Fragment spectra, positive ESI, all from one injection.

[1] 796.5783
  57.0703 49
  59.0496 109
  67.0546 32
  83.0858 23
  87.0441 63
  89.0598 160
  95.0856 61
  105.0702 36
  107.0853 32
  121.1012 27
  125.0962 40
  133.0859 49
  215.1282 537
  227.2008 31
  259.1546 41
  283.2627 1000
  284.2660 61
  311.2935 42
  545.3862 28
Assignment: Small ions: 95.0856 C7H11+, 89.0598 C4H9O2+, 87.0441 C4H7O2+, 59.0496 C3H7O+. Formula: undetermined. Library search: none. Retention time: 8.4 min.

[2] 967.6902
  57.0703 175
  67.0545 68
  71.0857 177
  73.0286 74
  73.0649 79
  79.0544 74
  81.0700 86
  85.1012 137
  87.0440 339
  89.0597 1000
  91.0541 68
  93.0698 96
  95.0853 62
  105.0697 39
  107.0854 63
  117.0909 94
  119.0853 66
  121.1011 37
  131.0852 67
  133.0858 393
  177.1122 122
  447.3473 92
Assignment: Small ions: 131.0852 C10H11+, 119.0853 C9H11+, 107.0854 C8H11+, 95.0853 C7H11+, 93.0698 C7H9+, 91.0541 C7H7+, 89.0597 C4H9O2+, 87.0440 C4H7O2+, 85.1012 C6H13+, 81.0700 C6H9+, 79.0544 C6H7+, 73.0649 C4H9O+, 73.0286 C3H5O2+, 71.0857 C5H11+, 67.0545 C5H7+, 57.0703 C4H9+. Formula: undetermined. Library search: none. Retention time: 8.2 min.

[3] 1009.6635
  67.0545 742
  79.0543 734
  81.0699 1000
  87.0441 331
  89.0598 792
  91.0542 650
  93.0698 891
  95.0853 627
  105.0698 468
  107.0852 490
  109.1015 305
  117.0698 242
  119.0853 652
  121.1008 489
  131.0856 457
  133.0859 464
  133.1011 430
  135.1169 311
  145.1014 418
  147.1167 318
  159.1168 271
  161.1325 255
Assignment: Small ions: 161.1325 C12H17+, 159.1168 C12H15+, 147.1167 C11H15+, 145.1014 C11H13+, 135.1169 C10H15+, 131.0856 C10H11+, 121.1008 C9H13+, 119.0853 C9H11+, 117.0698 C9H9+, 109.1015 C8H13+, 107.0852 C8H11+, 105.0698 C8H9+, 95.0853 C7H11+, 93.0698 C7H9+, 91.0542 C7H7+, 89.0598 C4H9O2+, 87.0441 C4H7O2+, 81.0699 C6H9+, 79.0543 C6H7+, 67.0545 C5H7+. Formula: undetermined. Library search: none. Retention time: 8.2 min.

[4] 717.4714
  57.0339 90 "C3H5O+"
  57.0703 98 "C4H9+"
  59.0496 939 "C3H7O+"
  71.0856 99 "C5H11+"
  73.0286 56 "C3H5O2+"
  73.0650 63 "C4H9O+"
  81.0311 121 "C3H6NaO+"
  81.0699 26
  85.1013 62 "C6H13+"
  87.0442 102 "C4H7O2+"
  89.0597 515 "C4H9O2+"
  115.0753 68 "C6H11O2+"
  117.0910 348 "C6H13O2+"
  133.0860 242
  175.1326 116 "C9H19O3+"
  177.1125 60
  231.0839 29
  233.1750 33
  275.1082 104
  319.1367 87 "C12H24NaO8+"
  447.3479 93
  717.4766 1000 "C36H70NaO12+ (precursor)"
Assignment: Tentative composition C36H70NaO12+. This scan alone may not settle the call. Estimated probability 0.76. Retention time: 8.4 min.
Candidates for C36H70O12 [M+Na]+, with the chance of each: CCCCCCCCCCCCCCCCCC(=O)OCCOCCOCCOCCOCCOCCOCCOCCOCC(=O)O 0.31; other 0.69

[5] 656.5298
  57.0703 133 "C4H9+"
  59.0495 51 "C3H7O+"
  69.0701 35
  71.0858 146 "C5H11+"
  73.0286 293 "C3H5O2+"
  73.0650 44 "C4H9O+"
  74.0319 37
  81.0698 38
  83.0856 40
  85.1012 81 "C6H13+"
  87.0439 48 "C4H7O2+"
  89.0596 534
  95.0854 28
  97.1011 39
  101.0595 65 "C5H9O2+"
  117.0908 42 "C6H13O2+"
  133.0858 295
  177.1122 74
  283.2625 954 "C18H35O2+"
  284.2659 1000
  285.2686 176
  447.3475 32
Assignment: The ion is C34H74NO10+. Class: Organooxygen compounds. Estimated probability 0.98. Retention time: 8.3 min.

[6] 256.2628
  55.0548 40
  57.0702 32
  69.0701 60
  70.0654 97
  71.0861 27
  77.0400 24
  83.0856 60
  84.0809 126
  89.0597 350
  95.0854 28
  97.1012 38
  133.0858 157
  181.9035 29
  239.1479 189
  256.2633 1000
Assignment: C16H34NO+; most likely C16H33NO as [M+H]+. No structure assigned. Retention time: 8.4 min.

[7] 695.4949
  57.0703 27
  59.0495 68 "C3H7O+"
  71.0859 24
  87.0440 98 "C4H7O2+"
  89.0597 59 "C4H9O2+"
  101.0597 64 "C5H9O2+"
  103.0389 136 "C4H7O3+"
  115.0752 21
  133.0855 32
  309.2779 61 "C20H37O2+"
  311.2937 1000 "C20H39O2+"
  312.2970 107
Assignment: [M+H]+ of C36H70O12; probably CCCCCCCCCCCCCCCCCC(=O)OCCOCCOCCOCCOCCOCCOCCOCCOCC(=O)O or a near isomer. Estimated probability 0.70. Retention time: 8.4 min.
Candidates for C36H70O12 [M+H]+, with the chance of each: CCCCCCCCCCCCCCCCCC(=O)OCCOCCOCCOCCOCCOCCOCCOCCOCC(=O)O 0.70; other 0.30

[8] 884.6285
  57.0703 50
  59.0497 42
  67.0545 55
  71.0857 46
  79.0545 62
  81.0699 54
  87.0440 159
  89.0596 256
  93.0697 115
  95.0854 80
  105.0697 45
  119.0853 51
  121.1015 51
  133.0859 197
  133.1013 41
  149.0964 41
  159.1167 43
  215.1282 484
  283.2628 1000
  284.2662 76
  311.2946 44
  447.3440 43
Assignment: Small ions: 121.1015 C9H13+, 119.0853 C9H11+, 95.0854 C7H11+, 93.0697 C7H9+, 89.0596 C4H9O2+, 87.0440 C4H7O2+, 81.0699 C6H9+, 79.0545 C6H7+, 67.0545 C5H7+, 57.0703 C4H9+. Formula: undetermined. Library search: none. Retention time: 8.4 min.

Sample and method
Sample origin: Homo sapiens
Instrument: Q Exactive
Study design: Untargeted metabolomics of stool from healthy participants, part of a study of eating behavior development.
Sample: extract: ethanol-water (9:1); material: stool; method: C18 RP-UHPLC, Q Exactive, positive mode; clinical group: healthy
Project: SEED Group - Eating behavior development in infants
Keywords: Metabolomics
